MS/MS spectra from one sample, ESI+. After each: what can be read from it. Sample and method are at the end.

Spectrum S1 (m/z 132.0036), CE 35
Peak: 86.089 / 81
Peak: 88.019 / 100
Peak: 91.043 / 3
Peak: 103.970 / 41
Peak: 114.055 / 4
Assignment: Reads as inorganic or metal-containing ion. This scan alone may not settle the call. RT = 47 s

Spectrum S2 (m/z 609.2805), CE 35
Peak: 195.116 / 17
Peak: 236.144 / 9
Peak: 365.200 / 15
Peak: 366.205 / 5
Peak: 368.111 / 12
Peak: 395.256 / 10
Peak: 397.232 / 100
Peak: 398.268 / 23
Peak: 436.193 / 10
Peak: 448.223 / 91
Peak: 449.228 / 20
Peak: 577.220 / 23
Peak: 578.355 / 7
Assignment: Tentatively Reserpine, COC(=O)C1C2CC3c4[nH]c5cc(OC)ccc5c4CCN3CC2CC(OC(=O)c2cc(OC)c(OC)c(OC)c2)C1OC (C33H40N2O9, [M+H]+). This scan alone may not settle the call. RT = 52 s.
Ranked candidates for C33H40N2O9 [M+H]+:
0.58 Reserpine, COC(=O)C1C2CC3c4[nH]c5cc(OC)ccc5c4CCN3CC2CC(OC(=O)c2cc(OC)c(OC)c(OC)c2)C1OC
0.18 Methoserpidine, COC(=O)C1C2CC3c4[nH]c5ccc(OC)cc5c4CCN3CC2CC(OC(=O)c2cc(OC)c(OC)c(OC)c2)C1OC
0.24 other

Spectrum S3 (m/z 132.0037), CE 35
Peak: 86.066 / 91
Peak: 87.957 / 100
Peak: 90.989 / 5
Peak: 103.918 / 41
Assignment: Reads as inorganic or metal-containing ion. This scan alone may not settle the call. RT = 51 s

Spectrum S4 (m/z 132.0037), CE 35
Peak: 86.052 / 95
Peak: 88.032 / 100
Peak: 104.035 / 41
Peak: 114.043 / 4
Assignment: Reads as inorganic or metal-containing ion. This scan alone may not settle the call. RT = 49 s

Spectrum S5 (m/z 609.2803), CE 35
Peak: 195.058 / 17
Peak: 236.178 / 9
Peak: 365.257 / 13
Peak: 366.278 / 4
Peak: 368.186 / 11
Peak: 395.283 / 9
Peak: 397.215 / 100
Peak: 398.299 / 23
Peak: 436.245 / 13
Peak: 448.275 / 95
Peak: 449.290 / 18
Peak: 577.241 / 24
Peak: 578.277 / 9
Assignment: Assigned ions: 368.186 C22H26NO4+, 366.278 C25H36NO+. Tentatively Reserpine, COC(=O)C1C2CC3c4[nH]c5cc(OC)ccc5c4CCN3CC2CC(OC(=O)c2cc(OC)c(OC)c(OC)c2)C1OC (C33H40N2O9, [M+H]+). RT = 54 s.
Ranked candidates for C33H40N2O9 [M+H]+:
0.56 Reserpine, COC(=O)C1C2CC3c4[nH]c5cc(OC)ccc5c4CCN3CC2CC(OC(=O)c2cc(OC)c(OC)c(OC)c2)C1OC
0.20 Methoserpidine, COC(=O)C1C2CC3c4[nH]c5ccc(OC)cc5c4CCN3CC2CC(OC(=O)c2cc(OC)c(OC)c(OC)c2)C1OC
0.24 other

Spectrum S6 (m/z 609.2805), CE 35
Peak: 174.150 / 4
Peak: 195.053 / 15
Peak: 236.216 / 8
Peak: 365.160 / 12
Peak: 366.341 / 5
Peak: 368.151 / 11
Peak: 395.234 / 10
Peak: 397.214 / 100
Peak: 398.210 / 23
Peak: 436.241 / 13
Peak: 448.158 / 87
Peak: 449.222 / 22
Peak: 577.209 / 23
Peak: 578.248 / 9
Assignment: Tentatively Reserpine, COC(=O)C1C2CC3c4[nH]c5cc(OC)ccc5c4CCN3CC2CC(OC(=O)c2cc(OC)c(OC)c(OC)c2)C1OC (C33H40N2O9, [M+H]+). RT = 50 s.
Ranked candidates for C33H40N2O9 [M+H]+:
0.56 Reserpine, COC(=O)C1C2CC3c4[nH]c5cc(OC)ccc5c4CCN3CC2CC(OC(=O)c2cc(OC)c(OC)c(OC)c2)C1OC
0.44 other

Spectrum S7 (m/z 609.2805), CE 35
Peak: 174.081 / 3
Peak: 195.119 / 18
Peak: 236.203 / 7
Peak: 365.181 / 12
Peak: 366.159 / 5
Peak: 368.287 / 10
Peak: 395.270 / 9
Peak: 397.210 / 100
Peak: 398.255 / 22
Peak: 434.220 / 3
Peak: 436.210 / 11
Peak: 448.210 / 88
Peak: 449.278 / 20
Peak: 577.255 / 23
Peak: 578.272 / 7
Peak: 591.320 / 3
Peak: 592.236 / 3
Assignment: Precursor loses CH4O to 577.255. Tentatively Reserpine, COC(=O)C1C2CC3c4[nH]c5cc(OC)ccc5c4CCN3CC2CC(OC(=O)c2cc(OC)c(OC)c(OC)c2)C1OC (C33H40N2O9, [M+H]+). RT = 49 s.
Ranked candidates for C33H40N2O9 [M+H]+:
0.56 Reserpine, COC(=O)C1C2CC3c4[nH]c5cc(OC)ccc5c4CCN3CC2CC(OC(=O)c2cc(OC)c(OC)c(OC)c2)C1OC
0.12 Methoserpidine, COC(=O)C1C2CC3c4[nH]c5ccc(OC)cc5c4CCN3CC2CC(OC(=O)c2cc(OC)c(OC)c(OC)c2)C1OC
0.32 other

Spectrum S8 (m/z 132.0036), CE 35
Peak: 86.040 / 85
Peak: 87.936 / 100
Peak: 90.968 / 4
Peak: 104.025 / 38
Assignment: Reads as inorganic or metal-containing ion. This scan alone may not settle the call. RT = 53 s

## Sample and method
Source given for the study: Cucurbita maxima
MS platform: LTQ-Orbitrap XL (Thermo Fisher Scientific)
Sample: organism: Cucurbita maxima; treatment: raw; tissue: fruit; isolate: KDRI2022_SE67_CM0001
Dataset: LC-MS analysis of boiled squash
Accession: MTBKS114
